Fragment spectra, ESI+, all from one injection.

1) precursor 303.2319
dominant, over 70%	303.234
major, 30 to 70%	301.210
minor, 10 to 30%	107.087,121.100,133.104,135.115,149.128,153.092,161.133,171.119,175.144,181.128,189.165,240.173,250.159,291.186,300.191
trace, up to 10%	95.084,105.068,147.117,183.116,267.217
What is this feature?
Fragments with one fitting formula: 161.133 C12H17+, 147.117 C11H15+, 107.087 C8H11+. Formula: undetermined. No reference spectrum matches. Observed at 535 s.

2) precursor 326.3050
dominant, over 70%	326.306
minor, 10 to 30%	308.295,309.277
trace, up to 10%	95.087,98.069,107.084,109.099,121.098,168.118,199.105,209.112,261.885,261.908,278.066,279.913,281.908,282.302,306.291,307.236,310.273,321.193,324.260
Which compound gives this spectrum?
Composition C20H40NO2+; not identified further. Observed at 536 s.

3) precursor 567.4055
dominant, over 70%	423.362 [C30H47O+]
minor, 10 to 30%	145.049 [C6H9O4+],424.367
trace, up to 10%	201.165 [C15H21+],203.180 [C15H23+],425.368
What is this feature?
Best ion formula, uncertain: C36H55O5+. Class: Prenol lipids. Confidence 0.88. Observed at 540 s.
Chance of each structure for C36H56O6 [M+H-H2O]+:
- CC1=C(O)C(=O)CC(OC2CC(C)(C)CC3C4=CCC5C6(C)CCC(O)C(C)(CO)C6CCC5(C)C4(C)CCC23C)O1 0.14
- not listed 0.86

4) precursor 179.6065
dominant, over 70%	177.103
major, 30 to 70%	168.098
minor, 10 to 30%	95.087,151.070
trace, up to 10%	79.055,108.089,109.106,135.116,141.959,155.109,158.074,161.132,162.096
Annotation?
Formula: undetermined. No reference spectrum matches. Observed at 537 s.

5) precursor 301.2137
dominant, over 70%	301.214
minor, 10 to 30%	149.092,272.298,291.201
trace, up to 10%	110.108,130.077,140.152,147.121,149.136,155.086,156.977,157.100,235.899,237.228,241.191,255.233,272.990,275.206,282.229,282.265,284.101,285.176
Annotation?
Composition C18H30NaO2+; not identified further. Another ion of the same compound would help confirm this. Observed at 537 s.

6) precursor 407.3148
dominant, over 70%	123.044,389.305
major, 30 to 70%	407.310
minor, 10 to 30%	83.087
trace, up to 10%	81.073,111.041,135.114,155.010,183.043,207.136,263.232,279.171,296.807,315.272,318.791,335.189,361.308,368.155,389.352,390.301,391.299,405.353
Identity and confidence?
Precursor loses H2O to 389.305. Fragments with one fitting formula: 83.087 C6H11+. Formula: undetermined. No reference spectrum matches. Observed at 540 s.

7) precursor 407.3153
dominant, over 70%	389.305 [C25H41O3+]
major, 30 to 70%	123.044 [C7H7O2+],407.311 [precursor]
minor, 10 to 30%	335.184,390.309
trace, up to 10%	109.100 [C8H13+],124.046,157.015,183.042,311.139,313.252 [C22H33O+],318.189,361.238,361.308 [C24H41O2+],362.310,391.307
Which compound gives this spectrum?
Likely formula C25H42O4 ([M+H]+, ion C25H43O4+). A better scan would help confirm this. Confidence 0.77. Observed at 539 s.

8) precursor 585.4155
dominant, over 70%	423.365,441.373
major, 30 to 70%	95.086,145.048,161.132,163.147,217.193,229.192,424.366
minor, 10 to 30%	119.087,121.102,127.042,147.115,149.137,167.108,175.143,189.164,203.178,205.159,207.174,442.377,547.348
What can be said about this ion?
Best ion formula, uncertain: C36H57O6+. Observed at 543 s.

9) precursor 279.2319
dominant, over 70%	279.231 [precursor]
minor, 10 to 30%	81.069 [C6H9+],109.100 [C8H13+],123.117 [C9H15+]
trace, up to 10%	83.085 [C6H11+],95.086 [C7H11+],97.103,99.085,119.086 [C9H11+],121.099,123.080 [C8H11O+],127.076 [C7H11O2+],137.133 [C10H17+],148.120,151.147 [C11H19+],181.122 [C11H17O2+],187.153,197.160,204.055,223.172,244.211,261.215
Annotation?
Probably FA 18:3, C18H30O2, as [M+H]+. Confidence 0.77. Observed at 538 s.

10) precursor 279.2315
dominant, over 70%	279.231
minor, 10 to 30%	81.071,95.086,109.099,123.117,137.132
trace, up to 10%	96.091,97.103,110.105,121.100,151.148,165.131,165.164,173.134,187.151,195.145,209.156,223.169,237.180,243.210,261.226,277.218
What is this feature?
Composition C18H31O2+; not identified further. A better scan would help confirm this. Observed at 536 s.

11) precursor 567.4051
dominant, over 70%	423.362 [C30H47O+]
major, 30 to 70%	424.366
minor, 10 to 30%	145.049 [C6H9O4+]
trace, up to 10%	177.163 [C13H21+],189.163 [C14H21+],201.163 [C15H21+],203.179 [C15H23+],215.179 [C16H23+],217.192
Annotation?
Best ion formula, uncertain: C36H55O5+. Class: Prenol lipids. Confidence 0.88. Observed at 542 s.
Chance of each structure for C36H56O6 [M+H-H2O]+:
- CC1=C(O)C(=O)CC(OC2CC(C)(C)CC3C4=CCC5C6(C)CCC(O)C(C)(CO)C6CCC5(C)C4(C)CCC23C)O1 0.14
- not listed 0.86

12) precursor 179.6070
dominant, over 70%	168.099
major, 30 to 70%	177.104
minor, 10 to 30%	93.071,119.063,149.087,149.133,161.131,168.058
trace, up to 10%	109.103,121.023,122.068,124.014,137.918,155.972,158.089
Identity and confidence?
Formula: undetermined. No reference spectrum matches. Observed at 536 s.

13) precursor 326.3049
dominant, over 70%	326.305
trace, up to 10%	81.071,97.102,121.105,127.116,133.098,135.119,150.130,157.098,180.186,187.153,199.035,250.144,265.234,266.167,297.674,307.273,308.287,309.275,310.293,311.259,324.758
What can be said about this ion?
Composition C20H40NO2+; not identified further. Observed at 535 s.

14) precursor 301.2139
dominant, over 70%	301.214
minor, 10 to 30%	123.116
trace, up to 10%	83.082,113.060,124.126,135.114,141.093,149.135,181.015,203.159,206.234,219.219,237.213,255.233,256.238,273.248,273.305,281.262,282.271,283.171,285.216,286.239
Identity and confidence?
Composition C18H30NaO2+; not identified further. Another ion of the same compound would help confirm this. Observed at 538 s.

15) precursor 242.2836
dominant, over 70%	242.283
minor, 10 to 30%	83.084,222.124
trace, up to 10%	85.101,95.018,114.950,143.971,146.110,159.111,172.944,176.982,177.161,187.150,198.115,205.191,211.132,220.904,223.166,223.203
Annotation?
Composition C16H36N+; not identified further. Observed at 541 s.

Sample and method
Organism or sample type: Mus musculus
Mass spectrometer: maXis
Material: feces
Project: CalTech murine model autism study
Tags: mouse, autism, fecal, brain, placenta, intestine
